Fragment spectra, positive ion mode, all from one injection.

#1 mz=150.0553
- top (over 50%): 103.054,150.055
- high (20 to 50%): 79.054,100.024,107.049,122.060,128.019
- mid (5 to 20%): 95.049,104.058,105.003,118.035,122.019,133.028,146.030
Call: Ion formula C8H8NO2+; adduct and structure open. tR 0.5 min.

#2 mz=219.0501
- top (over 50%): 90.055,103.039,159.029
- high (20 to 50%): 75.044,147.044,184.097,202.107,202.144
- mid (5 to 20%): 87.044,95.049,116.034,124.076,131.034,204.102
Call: Tentative composition C8H11O7+. A better scan would help confirm this. Some main peaks are unassigned, so the spectrum may be mixed. tR 0.6 min.

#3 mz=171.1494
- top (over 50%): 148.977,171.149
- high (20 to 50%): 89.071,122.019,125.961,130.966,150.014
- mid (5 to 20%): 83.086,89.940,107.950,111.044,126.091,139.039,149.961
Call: Tentative composition C9H19N2O+. This spectrum alone may not be enough to confirm it. Some main peaks are unassigned, so the spectrum may be mixed. tR 0.6 min.

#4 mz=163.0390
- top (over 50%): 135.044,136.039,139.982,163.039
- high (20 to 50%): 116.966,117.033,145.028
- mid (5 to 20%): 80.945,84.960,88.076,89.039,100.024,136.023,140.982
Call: Tentative composition C9H7O3+. Some main peaks are unassigned, so the spectrum may be mixed. tR 0.6 min.

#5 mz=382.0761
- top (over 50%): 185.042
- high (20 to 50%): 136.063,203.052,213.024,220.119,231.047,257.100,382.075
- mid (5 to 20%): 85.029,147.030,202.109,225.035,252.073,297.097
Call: C14H17NNaO10+; most likely C14H17NO10 as [M+Na]+. No structure assigned. Another ion of the same compound would help confirm this. tR 0.7 min.
Peak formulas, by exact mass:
  85.029 C4H5O2+
  147.030 C5H7O5+
  185.042 C6H10NaO5+
  203.052 C6H12NaO6+
  213.024 C5H9O9+
  231.047 C7H12NaO7+
  382.075 C14H17NNaO10+ (precursor)

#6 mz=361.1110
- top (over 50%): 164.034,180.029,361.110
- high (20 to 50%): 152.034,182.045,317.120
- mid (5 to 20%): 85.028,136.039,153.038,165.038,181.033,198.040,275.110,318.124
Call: Tentative composition C13H22NaO10+. A better scan would help confirm this. Some main peaks are unassigned, so the spectrum may be mixed. tR 0.7 min.

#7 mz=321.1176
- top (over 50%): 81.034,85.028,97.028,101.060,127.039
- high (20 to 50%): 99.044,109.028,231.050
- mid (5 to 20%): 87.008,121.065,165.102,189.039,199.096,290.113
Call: C13H21O9+; most likely C13H20O9 as [M+H]+. No structure assigned. tR 0.7 min.
Peak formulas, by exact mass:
  81.034 C5H5O+
  85.028 C4H5O2+
  87.008 C3H3O3+
  97.028 C5H5O2+
  99.044 C5H7O2+
  101.060 C5H9O2+
  109.028 C6H5O2+
  121.065 C8H9O+
  127.039 C6H7O3+
  189.039 C7H9O6+
  199.096 C10H15O4+
  231.050 C9H11O7+ (C4H10O2 lost)

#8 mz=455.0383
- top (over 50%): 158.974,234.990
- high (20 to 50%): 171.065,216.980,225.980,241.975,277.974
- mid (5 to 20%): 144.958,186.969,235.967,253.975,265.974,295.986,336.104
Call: Likely inorganic or metal-containing ion. tR 0.8 min.

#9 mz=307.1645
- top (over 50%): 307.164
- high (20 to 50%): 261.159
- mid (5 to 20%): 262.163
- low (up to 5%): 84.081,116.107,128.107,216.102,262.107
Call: Tentative composition C16H23N2O4+. A better scan would help confirm this. tR 0.8 min.
Peak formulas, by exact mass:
  84.081 C5H10N+
  128.107 C7H14NO+
  216.102 C13H14NO2+ (C3H9NO2 lost)
  261.159 C15H21N2O2+ (CH2O2 lost)
  307.164 C16H23N2O4+ (precursor)

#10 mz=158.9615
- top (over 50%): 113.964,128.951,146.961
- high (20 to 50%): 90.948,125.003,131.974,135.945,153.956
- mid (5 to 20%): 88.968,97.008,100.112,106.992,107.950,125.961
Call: Likely inorganic or metal-containing ion. tR 0.8 min.

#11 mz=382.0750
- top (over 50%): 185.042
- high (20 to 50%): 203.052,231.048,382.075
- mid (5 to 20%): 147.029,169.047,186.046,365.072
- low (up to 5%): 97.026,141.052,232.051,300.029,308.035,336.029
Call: C14H17NNaO10+; most likely C14H17NO10 as [M+Na]+. No structure assigned. Another ion of the same compound would help confirm this. tR 0.8 min.
Peak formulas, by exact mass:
  147.029 C5H7O5+
  169.047 C6H10NaO4+
  185.042 C6H10NaO5+
  203.052 C6H12NaO6+
  231.048 C7H12NaO7+
  382.075 C14H17NNaO10+ (precursor)

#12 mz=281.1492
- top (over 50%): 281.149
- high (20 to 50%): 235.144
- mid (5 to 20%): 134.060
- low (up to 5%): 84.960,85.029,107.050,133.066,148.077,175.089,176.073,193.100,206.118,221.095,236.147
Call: Tentative composition C14H21N2O4+. This spectrum alone may not be enough to confirm it. tR 0.8 min.
Peak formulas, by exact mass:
  85.029 C4H5O2+
  134.060 C8H8NO+
  206.118 C12H16NO2+ (C2H5NO2 lost)
  235.144 C13H19N2O2+ (CH2O2 lost)
  281.149 C14H21N2O4+ (precursor)
Chance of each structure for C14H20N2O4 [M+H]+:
  CCCNCC(=O)NC(Cc1ccc(O)cc1)C(=O)O (0.06)
  CC(C)NCC(=O)NC(Cc1ccc(O)cc1)C(=O)O (0.04)
  2-(5-aminopentanoylamino)-3-(4-hydroxyphenyl)propanoic acid, NCCCCC(=O)NC(Cc1ccc(O)cc1)C(=O)O (0.04)
  something else (0.86)

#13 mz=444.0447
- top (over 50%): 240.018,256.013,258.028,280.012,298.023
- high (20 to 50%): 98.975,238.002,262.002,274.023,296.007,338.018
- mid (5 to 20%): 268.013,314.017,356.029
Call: Likely metal adduct ion. tR 0.8 min.

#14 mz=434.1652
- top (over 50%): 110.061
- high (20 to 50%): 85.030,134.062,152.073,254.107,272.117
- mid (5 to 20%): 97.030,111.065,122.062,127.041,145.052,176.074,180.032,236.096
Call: Ion formula C18H28NO11+; adduct and structure open. A better scan would help confirm this. tR 0.8 min.

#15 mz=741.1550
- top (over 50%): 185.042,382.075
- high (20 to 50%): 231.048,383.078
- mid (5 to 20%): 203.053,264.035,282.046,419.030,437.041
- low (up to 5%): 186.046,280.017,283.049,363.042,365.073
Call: Tentative composition C28H34N2NaO20+. Another ion of the same compound would help confirm this. tR 0.9 min.
Peak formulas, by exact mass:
  185.042 C6H10NaO5+
  203.053 C6H12NaO6+
  231.048 C7H12NaO7+
  264.035 C8H10NO9+
  282.046 C8H12NO10+

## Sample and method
Source: Zea mays with Bacillus subtilis
Acquired on: Q-Exactive
Study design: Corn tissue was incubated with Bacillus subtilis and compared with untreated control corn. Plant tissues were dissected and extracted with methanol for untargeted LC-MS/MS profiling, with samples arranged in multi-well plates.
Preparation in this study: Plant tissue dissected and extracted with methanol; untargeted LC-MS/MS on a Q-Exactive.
Extract: methanol
Treatment: Bacillus subtilis inoculation
Material: corn plant tissue
Dataset: Corn-Bacillus Interaction V
Accession: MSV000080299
